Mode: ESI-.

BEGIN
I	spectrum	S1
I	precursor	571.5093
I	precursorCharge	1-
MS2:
<63.503, 6>; <97.264, 1>
<527.519, 9> C37H67O- (loss of CO2); <571.509, 100> C38H67O3- precursor
END
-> Tentative composition C38H67O3-. A better scan would help confirm this. Elutes at 21.5 min. CE 21.5.

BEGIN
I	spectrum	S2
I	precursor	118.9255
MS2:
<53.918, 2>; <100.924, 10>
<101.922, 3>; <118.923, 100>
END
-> Reads as inorganic or metal-containing ion. A better scan would help confirm this. The spectrum may be mixed. Elutes at 21.5 min. CE 21.5.

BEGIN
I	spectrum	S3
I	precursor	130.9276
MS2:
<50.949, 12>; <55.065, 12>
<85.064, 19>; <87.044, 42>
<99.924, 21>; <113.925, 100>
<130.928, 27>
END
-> Reads as inorganic or metal-containing ion. The spectrum may be mixed. Elutes at 21.5 min. CE 21.5.

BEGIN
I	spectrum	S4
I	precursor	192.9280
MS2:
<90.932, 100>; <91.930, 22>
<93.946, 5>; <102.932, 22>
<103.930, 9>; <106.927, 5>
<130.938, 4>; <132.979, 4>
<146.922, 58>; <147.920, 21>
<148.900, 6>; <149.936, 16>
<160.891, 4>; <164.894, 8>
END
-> Reads as inorganic or metal-containing ion. Elutes at 21.5 min. CE 21.5.

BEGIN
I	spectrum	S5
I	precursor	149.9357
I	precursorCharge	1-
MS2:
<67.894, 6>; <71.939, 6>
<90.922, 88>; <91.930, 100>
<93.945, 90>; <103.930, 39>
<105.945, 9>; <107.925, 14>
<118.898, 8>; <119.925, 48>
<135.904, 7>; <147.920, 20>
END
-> Reads as inorganic or metal-containing ion. Elutes at 21.5 min. CE 21.5.

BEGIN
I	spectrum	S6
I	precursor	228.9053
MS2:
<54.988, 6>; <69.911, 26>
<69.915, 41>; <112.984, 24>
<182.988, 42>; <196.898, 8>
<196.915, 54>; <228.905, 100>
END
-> Reads as inorganic or metal-containing ion. Elutes at 21.5 min. CE 21.5.

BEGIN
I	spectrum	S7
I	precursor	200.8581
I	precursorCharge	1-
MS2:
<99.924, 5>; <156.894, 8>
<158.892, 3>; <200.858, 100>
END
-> Reads as inorganic or metal-containing ion. Elutes at 21.5 min. CE 21.5.

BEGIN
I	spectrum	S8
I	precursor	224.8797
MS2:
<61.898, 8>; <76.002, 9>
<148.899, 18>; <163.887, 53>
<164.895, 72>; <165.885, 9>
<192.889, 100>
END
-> Reads as inorganic or metal-containing ion. Elutes at 21.5 min. CE 21.5.

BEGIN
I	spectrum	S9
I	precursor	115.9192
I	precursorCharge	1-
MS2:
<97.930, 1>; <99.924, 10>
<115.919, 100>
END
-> Reads as inorganic or metal-containing ion. A better scan would help confirm this. Elutes at 21.5 min. CE 21.5.

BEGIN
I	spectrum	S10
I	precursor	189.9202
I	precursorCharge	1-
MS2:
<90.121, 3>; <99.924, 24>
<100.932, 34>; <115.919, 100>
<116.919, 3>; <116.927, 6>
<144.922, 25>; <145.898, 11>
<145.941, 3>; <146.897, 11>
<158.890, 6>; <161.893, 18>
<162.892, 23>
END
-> Reads as inorganic or metal-containing ion. Elutes at 21.5 min. CE 21.5.

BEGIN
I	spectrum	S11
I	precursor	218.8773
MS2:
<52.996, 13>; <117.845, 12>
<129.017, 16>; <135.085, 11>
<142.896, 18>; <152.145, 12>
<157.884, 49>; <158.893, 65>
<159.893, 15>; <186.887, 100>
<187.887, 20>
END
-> Reads as inorganic or metal-containing ion. Elutes at 21.5 min. CE 21.5.

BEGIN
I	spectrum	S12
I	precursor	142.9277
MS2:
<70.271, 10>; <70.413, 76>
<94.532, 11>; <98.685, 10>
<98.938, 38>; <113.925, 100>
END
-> Reads as inorganic or metal-containing ion. A better scan would help confirm this. Elutes at 21.5 min. CE 21.5.

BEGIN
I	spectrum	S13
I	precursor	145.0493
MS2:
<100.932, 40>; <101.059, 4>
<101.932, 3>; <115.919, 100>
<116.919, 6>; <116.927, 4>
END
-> Reads as inorganic or metal-containing ion. The spectrum may be mixed. Elutes at 21.5 min. CE 21.5.

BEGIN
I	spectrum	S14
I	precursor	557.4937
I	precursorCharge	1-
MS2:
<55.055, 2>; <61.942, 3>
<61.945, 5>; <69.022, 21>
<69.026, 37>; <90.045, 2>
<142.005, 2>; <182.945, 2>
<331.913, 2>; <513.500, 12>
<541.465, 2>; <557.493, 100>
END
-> Tentative composition C37H65O3-. A better scan would help confirm this. Elutes at 21.5 min. CE 21.5.

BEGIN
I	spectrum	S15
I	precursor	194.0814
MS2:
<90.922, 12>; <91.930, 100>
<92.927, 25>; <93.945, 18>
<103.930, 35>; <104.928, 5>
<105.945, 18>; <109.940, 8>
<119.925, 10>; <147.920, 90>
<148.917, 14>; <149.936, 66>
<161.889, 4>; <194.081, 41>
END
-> Reads as inorganic or metal-containing ion. The spectrum may be mixed. Elutes at 21.6 min. CE 21.5.

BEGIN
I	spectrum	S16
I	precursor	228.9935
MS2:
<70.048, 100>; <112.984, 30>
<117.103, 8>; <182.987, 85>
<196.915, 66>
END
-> Reads as inorganic or metal-containing ion. Elutes at 21.6 min. CE 21.5.

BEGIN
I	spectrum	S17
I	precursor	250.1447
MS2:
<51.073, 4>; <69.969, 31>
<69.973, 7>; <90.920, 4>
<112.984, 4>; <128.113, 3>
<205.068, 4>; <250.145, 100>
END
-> Reads as inorganic or metal-containing ion. A better scan would help confirm this. Elutes at 21.6 min. CE 21.5.

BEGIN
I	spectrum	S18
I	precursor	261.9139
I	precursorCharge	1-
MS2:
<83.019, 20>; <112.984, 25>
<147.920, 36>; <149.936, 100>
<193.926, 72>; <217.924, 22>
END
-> Reads as inorganic or metal-containing ion. Elutes at 21.6 min. CE 21.5.

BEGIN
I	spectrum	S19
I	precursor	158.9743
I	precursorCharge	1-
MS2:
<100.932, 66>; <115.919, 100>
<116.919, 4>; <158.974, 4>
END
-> Reads as inorganic or metal-containing ion. Elutes at 21.6 min. CE 21.5.

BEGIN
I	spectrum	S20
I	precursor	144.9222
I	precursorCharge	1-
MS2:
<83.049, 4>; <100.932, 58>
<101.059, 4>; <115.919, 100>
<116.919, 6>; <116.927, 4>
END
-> Reads as inorganic or metal-containing ion. Elutes at 21.6 min. CE 21.5.

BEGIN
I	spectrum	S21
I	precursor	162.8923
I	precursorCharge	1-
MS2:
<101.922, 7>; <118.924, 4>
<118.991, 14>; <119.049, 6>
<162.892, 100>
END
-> Reads as inorganic or metal-containing ion. A better scan would help confirm this. Elutes at 21.6 min. CE 21.5.

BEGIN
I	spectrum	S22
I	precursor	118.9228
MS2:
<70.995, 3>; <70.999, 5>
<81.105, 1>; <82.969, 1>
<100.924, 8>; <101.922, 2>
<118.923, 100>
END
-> Reads as inorganic or metal-containing ion. The spectrum may be mixed. Elutes at 21.6 min. CE 21.5.

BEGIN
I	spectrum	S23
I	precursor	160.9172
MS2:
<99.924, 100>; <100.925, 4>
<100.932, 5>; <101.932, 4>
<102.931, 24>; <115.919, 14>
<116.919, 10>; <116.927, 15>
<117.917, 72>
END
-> Reads as inorganic or metal-containing ion. The spectrum may be mixed. Elutes at 21.6 min. CE 21.5.

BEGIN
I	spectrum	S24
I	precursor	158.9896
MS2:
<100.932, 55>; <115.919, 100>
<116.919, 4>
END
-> Reads as inorganic or metal-containing ion. The spectrum may be mixed. Elutes at 21.6 min. CE 21.5.

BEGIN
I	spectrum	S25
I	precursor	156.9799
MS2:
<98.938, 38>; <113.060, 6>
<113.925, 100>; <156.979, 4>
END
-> Reads as inorganic or metal-containing ion. Elutes at 21.6 min. CE 21.5.

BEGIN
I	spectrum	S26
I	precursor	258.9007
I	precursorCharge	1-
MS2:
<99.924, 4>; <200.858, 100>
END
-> Reads as inorganic or metal-containing ion. A better scan would help confirm this. Elutes at 21.6 min. CE 21.5.

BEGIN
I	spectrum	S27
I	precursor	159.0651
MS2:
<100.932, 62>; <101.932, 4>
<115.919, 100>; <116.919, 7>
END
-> Reads as inorganic or metal-containing ion. The spectrum may be mixed. Elutes at 21.6 min. CE 21.5.

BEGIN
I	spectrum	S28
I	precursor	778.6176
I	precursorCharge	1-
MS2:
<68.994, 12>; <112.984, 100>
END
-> Tentative composition C44H85NNaO8-. This ion alone may not settle the call. Elutes at 21.6 min. CE 21.5.

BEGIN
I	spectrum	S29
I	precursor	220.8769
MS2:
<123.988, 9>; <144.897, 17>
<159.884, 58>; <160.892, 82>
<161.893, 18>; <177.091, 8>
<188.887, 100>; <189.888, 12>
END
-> Reads as inorganic or metal-containing ion. Elutes at 21.6 min. CE 21.5.

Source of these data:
Species: Solanum lycopersicum
Acquired on: Thermo Q Exactive Plus Orbitrap
Study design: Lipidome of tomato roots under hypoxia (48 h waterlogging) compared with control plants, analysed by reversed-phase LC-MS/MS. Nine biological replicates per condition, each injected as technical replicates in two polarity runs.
Treatment: hypoxia (48 h waterlogging)
Method: C30 reversed phase, negative mode
Material: roots
Extract: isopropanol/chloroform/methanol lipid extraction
Strain: Moneymaker
Title: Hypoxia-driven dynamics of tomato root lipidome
